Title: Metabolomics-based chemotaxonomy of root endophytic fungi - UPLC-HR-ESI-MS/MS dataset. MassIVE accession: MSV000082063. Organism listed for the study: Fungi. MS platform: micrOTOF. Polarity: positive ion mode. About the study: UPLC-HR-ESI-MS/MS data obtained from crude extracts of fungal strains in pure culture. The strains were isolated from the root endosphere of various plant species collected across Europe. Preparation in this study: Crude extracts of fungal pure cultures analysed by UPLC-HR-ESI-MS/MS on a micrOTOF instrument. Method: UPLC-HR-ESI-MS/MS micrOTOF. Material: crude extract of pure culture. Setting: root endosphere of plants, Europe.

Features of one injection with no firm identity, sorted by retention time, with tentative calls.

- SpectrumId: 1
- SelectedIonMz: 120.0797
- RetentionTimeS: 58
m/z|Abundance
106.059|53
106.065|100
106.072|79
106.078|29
Ion formula probably C8H10N+. Much of the strong signal is not assigned to this ion.

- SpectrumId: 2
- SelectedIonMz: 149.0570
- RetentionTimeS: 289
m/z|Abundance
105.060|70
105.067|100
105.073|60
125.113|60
Ion formula probably C7H10NaO2+. Much of the strong signal is not assigned to this ion.

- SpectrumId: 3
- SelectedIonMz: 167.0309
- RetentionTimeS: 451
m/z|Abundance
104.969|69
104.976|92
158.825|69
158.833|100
Likely inorganic or metal-containing ion. Confidence 0.65.
